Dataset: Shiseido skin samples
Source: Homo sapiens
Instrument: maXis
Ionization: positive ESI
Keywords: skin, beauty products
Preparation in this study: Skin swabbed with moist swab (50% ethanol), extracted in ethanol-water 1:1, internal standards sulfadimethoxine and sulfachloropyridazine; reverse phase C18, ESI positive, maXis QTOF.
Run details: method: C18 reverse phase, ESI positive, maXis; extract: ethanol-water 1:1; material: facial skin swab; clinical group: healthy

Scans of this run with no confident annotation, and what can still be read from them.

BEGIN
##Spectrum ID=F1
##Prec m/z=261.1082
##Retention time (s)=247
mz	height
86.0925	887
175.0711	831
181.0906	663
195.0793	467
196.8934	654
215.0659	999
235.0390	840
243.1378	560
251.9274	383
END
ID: Best ion formula, uncertain: C13H18NaO4+. A better scan would help confirm this.

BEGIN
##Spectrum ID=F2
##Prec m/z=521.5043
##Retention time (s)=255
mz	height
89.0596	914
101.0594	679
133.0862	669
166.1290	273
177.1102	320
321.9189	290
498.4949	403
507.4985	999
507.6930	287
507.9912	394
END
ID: By mass alone: 89.0596 C4H9O2+.

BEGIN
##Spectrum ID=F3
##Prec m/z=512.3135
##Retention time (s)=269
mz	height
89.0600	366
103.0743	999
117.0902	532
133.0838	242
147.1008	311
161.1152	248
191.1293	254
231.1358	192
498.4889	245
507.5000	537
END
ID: By mass alone: 89.0600 C4H9O2+.

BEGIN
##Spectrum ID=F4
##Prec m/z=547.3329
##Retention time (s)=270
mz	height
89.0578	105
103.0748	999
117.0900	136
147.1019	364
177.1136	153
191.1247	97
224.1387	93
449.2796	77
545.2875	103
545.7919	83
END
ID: Best ion formula, uncertain: C24H51O13+. (p = 0.81).
Peaks:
- 449.2796 = C22H41O9+ loss of C2H10O4
- 177.1136 = C8H17O4+
- 147.1019 = C7H15O3+
- 117.0900 = C6H13O2+
- 103.0748 = C5H11O2+
Candidates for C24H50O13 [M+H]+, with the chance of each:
- COCCOCCOCCOCCOCCOCCOCCOCCOCCOCCOCC(O)CO: 0.15
- dodecaethylene glycol, OCCOCCOCCOCCOCCOCCOCCOCCOCCOCCOCCOCCO: 0.11
- other: 0.74

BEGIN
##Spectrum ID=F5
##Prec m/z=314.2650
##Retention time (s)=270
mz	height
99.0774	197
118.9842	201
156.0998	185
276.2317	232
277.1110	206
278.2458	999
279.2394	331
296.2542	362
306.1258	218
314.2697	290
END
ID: Mass differences fit H2O to 296.2542, 2 H2O to 278.2458.

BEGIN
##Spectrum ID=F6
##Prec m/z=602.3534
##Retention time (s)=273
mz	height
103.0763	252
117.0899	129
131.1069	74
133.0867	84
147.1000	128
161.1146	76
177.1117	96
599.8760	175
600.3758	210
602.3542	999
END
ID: Best ion formula, uncertain: C30H52NO11+. Another ion of the same compound would help confirm this. (p = 0.53).
Peaks:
- 602.3542 = C30H52NO11+ (precursor)
- 177.1117 = C8H17O4+
- 147.1000 = C7H15O3+
- 133.0867 = C6H13O3+
- 131.1069 = C7H15O2+
- 117.0899 = C6H13O2+
- 103.0763 = C5H11O2+

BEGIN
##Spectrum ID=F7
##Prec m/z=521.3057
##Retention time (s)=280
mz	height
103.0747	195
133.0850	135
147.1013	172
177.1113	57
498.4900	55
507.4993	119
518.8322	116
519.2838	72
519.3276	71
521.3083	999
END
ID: Not annotated.

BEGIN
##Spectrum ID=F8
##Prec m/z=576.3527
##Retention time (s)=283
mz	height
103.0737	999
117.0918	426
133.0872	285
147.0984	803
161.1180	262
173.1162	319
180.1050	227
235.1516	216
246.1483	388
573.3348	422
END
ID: Best ion formula, uncertain: C25H54NO13+. A better scan would help confirm this. (p = 0.79).
Peaks:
- 246.1483 = C15H20NO2+
- 235.1516 = C11H23O5+
- 173.1162 = C9H17O3+
- 161.1180 = C8H17O3+
- 133.0872 = C6H13O3+
- 117.0918 = C6H13O2+
- 103.0737 = C5H11O2+

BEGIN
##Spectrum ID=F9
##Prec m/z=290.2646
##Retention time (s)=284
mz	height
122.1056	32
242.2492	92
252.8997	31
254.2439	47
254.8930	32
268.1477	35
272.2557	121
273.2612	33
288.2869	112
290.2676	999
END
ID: Mass differences fit H2O to 272.2557, 2 H2O to 254.2439.

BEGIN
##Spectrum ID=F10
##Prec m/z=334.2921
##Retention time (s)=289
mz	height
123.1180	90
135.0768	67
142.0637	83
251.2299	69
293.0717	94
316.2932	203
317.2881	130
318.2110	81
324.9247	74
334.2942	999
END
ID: Best ion formula, uncertain: C18H40NO4+. A better scan would help confirm this.

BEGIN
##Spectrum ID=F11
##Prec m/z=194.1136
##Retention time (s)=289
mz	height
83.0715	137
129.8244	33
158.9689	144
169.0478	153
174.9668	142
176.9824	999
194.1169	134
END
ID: Reads as inorganic or metal-containing ion. A better scan would help confirm this. (p = 0.77)

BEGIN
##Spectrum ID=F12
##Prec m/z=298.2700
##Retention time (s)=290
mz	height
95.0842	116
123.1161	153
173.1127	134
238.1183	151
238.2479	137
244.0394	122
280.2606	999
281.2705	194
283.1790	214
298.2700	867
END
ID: Mass differences fit H2O to 280.2606, C2H4O2 to 238.2479.

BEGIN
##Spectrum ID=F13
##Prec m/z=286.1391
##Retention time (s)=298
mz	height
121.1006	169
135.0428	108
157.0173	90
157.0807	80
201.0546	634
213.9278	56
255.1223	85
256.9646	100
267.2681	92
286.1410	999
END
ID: Ranked ion formulas (unconfirmed): C12H20N3O5+ (score 0.15, explains 60%).

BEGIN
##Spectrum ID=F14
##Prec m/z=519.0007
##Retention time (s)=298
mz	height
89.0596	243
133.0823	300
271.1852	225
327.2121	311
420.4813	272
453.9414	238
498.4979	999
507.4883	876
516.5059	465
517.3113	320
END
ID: By mass alone: 89.0596 C4H9O2+.

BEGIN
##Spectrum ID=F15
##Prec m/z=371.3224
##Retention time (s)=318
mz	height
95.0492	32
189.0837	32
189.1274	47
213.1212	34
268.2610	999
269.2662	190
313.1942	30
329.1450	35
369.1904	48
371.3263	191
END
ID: Best ion formula, uncertain: C21H43N2O3+. A better scan would help confirm this. (p = 0.80).
Peaks:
- 371.3263 = C21H43N2O3+ (precursor)
- 268.2610 = C17H34NO+ loss of C4H9NO2
- 189.1274 = C13H17O+ loss of C8H26N2O2

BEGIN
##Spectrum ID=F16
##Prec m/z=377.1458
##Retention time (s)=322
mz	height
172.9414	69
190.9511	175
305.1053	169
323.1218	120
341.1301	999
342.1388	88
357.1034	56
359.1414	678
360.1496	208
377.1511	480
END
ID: Best ion formula, uncertain: C22H21N2O4+. A better scan would help confirm this. (p = 0.66).
Peaks:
- 377.1511 = C22H21N2O4+ (precursor)
- 359.1414 = C22H19N2O3+ loss of H2O
- 341.1301 = C22H17N2O2+ loss of 2 H2O
- 323.1218 = C22H15N2O+ loss of 3 H2O
Candidates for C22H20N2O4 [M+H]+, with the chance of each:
- 2,5-bis(4-methylanilino)terephthalic acid, Cc1ccc(Nc2cc(C(=O)O)c(Nc3ccc(C)cc3)cc2C(=O)O)cc1: 0.24
- 2,5-bis(2-methylanilino)terephthalic acid, Cc1ccccc1Nc1cc(C(=O)O)c(Nc2ccccc2C)cc1C(=O)O: 0.06
- other: 0.70

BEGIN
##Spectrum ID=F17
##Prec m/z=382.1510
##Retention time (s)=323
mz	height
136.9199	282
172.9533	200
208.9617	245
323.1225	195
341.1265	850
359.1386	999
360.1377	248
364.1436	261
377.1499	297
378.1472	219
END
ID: Mass differences fit H2O to 364.1436.

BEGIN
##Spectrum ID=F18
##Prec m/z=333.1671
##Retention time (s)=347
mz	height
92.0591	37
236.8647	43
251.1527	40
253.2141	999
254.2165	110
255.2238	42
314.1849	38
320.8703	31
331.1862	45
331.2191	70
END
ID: Tentatively C12-ae1s (tentative), CCCCCCCCCCCCOCCOS(=O)(=O)O or a related isomer (C14H30O5S, [M+Na]+). Class: Organic sulfuric acids and derivatives. A better scan would help confirm this. (p = 0.51).
Peaks:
- 253.2141 = C14H30NaO2+ loss of SO3
Candidates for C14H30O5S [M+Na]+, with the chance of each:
- C12-ae1s (tentative), CCCCCCCCCCCCOCCOS(=O)(=O)O: 0.51
- 2-hydroxytetradecyl hydrogen sulfate, CCCCCCCCCCCCC(O)COS(=O)(=O)O: 0.05
- other: 0.44

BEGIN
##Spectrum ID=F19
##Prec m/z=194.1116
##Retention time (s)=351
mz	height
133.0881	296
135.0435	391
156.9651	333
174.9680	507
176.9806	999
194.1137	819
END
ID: Reads as inorganic or metal-containing ion. A better scan would help confirm this. (p = 0.73)

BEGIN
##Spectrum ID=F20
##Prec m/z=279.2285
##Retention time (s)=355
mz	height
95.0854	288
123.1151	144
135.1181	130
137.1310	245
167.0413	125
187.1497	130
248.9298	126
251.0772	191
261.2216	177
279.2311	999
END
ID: Tentatively Ethyl myristate, CCCCCCCCCCCCCC(=O)OCC or a related isomer (C16H32O2, [M+Na]+).

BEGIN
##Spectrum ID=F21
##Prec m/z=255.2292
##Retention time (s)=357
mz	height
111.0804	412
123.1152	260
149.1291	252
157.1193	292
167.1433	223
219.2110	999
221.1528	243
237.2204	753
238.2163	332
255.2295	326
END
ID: Ion formula C16H31O2+; adduct and structure open. A better scan would help confirm this. (p = 0.96).
Peaks:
- 255.2295 = C16H31O2+ (precursor)
- 237.2204 = C16H29O+ loss of H2O
- 219.2110 = C16H27+ loss of 2 H2O
- 167.1433 = C11H19O+ loss of C5H12O
- 123.1152 = C9H15+ loss of C7H16O2
- 111.0804 = C7H11O+ loss of C9H20O

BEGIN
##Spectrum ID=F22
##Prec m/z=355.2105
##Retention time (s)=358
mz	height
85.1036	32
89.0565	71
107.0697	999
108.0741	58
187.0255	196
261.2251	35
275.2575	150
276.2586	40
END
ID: [M+H]+ of C16H34O6S; probably 2-(2-dodecoxyethoxy)ethyl hydrogen sulfate, CCCCCCCCCCCCOCCOCCOS(=O)(=O)O or a near isomer. Class: Organic sulfuric acids and derivatives. (p = 0.75).
Peaks:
- 275.2575 = C16H35O3+ loss of SO3
- 107.0697 = C4H11O3+
Candidates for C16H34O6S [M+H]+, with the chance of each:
- 2-(2-dodecoxyethoxy)ethyl hydrogen sulfate, CCCCCCCCCCCCOCCOCCOS(=O)(=O)O: 0.75
- other: 0.25

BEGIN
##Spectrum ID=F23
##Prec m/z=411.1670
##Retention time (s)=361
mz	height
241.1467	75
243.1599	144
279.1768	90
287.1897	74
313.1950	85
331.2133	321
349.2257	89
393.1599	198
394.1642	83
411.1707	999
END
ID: Mass differences fit H2O to 393.1599, SO3 to 331.2133. Ranked ion formulas (unconfirmed): C17H33O7P2+ (score 0.15, explains 80%).

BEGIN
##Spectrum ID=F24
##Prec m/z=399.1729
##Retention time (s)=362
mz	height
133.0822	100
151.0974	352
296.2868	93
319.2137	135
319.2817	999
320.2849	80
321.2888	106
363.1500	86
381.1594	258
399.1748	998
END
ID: Mass differences fit H2O to 381.1594, SO3 to 319.2137.

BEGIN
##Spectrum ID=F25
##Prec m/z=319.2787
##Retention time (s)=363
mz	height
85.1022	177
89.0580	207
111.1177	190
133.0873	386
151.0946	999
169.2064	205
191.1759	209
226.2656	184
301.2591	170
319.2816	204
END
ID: By mass alone: 111.1177 C8H15+, 89.0580 C4H9O2+, 85.1022 C6H13+.

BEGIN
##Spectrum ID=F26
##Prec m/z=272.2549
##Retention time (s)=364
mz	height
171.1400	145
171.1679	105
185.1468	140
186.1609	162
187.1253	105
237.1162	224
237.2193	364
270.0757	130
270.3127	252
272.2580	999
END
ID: Mass differences fit H2O + NH3 to 237.2193.

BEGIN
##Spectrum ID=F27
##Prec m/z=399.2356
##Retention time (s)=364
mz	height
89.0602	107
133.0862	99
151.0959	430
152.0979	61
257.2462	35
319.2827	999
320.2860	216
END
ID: Tentatively 2-[2-(2-dodecoxyethoxy)ethoxy]ethyl hydrogen sulfate, CCCCCCCCCCCCOCCOCCOCCOS(=O)(=O)O or a related isomer (C18H38O7S, [M+H]+). Class: Organic sulfuric acids and derivatives. (p = 0.56).
Peaks:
- 319.2827 = C18H39O4+ loss of SO3
- 151.0959 = C6H15O4+
- 133.0862 = C6H13O3+
- 89.0602 = C4H9O2+
Candidates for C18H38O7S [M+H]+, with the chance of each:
- 2-[2-(2-dodecoxyethoxy)ethoxy]ethyl hydrogen sulfate, CCCCCCCCCCCCOCCOCCOCCOS(=O)(=O)O: 0.56
- other: 0.44

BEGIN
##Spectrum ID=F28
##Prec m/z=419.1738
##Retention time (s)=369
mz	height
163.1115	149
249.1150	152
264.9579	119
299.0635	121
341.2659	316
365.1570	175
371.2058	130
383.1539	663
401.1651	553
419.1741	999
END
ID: Mass differences fit H2O to 401.1651, 2 H2O to 383.1539.

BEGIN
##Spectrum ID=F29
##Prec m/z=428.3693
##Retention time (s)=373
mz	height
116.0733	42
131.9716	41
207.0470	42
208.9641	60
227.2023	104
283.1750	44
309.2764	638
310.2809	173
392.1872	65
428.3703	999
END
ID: Ion formula C25H50NO4+; adduct and structure open. A better scan would help confirm this. (p = 0.96).
Peaks:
- 428.3703 = C25H50NO4+ (precursor)
- 309.2764 = C20H37O2+ loss of C5H13NO2
- 227.2023 = C14H27O2+

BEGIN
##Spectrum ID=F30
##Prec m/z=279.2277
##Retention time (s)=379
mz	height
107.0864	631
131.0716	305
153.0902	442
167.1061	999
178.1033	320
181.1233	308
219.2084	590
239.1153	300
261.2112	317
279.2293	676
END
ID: Mass differences fit C2H4O2 to 219.2084.

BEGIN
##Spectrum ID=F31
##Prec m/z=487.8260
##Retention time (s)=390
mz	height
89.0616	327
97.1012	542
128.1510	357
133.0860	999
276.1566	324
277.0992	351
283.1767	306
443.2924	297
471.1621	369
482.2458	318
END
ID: By mass alone: 97.1012 C7H13+, 89.0616 C4H9O2+.

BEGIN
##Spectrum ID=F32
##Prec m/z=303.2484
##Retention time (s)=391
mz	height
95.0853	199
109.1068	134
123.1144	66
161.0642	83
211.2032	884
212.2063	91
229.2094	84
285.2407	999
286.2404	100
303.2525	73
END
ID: Unassigned.

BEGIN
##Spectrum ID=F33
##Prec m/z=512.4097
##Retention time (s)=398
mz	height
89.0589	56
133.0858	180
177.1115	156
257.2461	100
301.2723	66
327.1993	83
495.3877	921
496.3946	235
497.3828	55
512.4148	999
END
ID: Tentatively Dodecylheptaglycol, CCCCCCCCCCCCOCCOCCOCCOCCOCCOCCOCCO or a related isomer (C26H54O8, [M+NH4]+). Class: Organooxygen compounds. (p = 0.58).
Peaks:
- 512.4148 = C26H58NO8+ (precursor)
- 495.3877 = C26H55O8+ loss of NH3
- 327.1993 = C14H31O8+ loss of C12H27N
- 257.2461 = C16H33O2+
- 177.1115 = C8H17O4+
- 133.0858 = C6H13O3+
- 89.0589 = C4H9O2+
Candidates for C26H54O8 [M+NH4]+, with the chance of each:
- Dodecylheptaglycol, CCCCCCCCCCCCOCCOCCOCCOCCOCCOCCOCCO: 0.58
- other: 0.42

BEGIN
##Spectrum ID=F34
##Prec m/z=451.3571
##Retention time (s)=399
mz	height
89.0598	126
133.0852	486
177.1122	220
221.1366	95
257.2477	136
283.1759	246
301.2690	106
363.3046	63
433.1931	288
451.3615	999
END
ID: By mass alone: 89.0598 C4H9O2+.
